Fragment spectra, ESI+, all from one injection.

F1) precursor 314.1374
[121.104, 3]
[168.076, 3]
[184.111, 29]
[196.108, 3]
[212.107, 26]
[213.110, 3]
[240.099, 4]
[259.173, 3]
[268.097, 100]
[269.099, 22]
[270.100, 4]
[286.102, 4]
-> [M+H]+ of C18H19NO4, probably Coumarin 314, CCOC(=O)c1cc2cc3c4c(c2oc1=O)CCCN4CCC3. This scan alone may not settle the call. RT = 352 s.
Ranked candidates for C18H19NO4 [M+H]+: Coumarin 314, CCOC(=O)c1cc2cc3c4c(c2oc1=O)CCCN4CCC3, p=80%; something else, p=20%
Assigned peaks: 268.097 C16H14NO3+ loss of C2H6O; 212.107 C14H14NO+; 184.111 C13H14N+

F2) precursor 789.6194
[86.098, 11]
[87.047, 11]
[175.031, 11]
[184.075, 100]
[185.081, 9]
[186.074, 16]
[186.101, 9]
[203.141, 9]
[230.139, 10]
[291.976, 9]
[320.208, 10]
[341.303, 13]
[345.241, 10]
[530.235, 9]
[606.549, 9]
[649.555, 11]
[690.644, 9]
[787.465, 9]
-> A weak lead: PC 36:1, C44H86NO8P, [M+H]+. The selected precursor is its M+1 isotope peak. RT = 465 s

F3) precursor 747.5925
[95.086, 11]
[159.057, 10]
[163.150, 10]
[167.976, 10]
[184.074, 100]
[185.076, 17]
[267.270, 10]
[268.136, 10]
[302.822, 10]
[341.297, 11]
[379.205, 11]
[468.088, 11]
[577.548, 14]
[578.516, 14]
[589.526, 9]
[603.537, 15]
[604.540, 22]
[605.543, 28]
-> By mass alone: 95.086 C7H11+. RT = 535 s

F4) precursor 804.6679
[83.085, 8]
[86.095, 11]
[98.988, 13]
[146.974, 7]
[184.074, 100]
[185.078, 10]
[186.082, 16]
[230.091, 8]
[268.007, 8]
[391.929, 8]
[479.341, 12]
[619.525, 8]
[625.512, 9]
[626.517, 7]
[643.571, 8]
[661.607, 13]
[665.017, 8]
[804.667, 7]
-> Tentative composition C45H92N2O7P+. RT = 571 s

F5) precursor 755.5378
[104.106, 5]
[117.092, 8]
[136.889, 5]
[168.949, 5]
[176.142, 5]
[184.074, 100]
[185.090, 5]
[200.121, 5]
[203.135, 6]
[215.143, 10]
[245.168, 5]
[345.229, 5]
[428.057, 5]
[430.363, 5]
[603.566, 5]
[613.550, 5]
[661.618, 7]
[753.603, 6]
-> Tentative composition C41H76N2O8P+. RT = 572 s.
Assigned peaks: 613.550 C36H73N2O5+; 215.143 C15H19O+; 184.074 C5H15NO4P+; 176.142 C12H18N+; 117.092 C6H13O2+; 104.106 C5H14NO+

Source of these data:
Mass spectrometer: maXis
Preparation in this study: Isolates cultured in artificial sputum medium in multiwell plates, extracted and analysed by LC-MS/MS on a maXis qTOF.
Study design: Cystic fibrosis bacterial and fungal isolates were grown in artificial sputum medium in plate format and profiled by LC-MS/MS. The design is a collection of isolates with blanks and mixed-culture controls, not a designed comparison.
Run type: pooled QC
Data set: CF Strains ASM Media
Tags: Cystic Fibrosis, isolates, pathogen
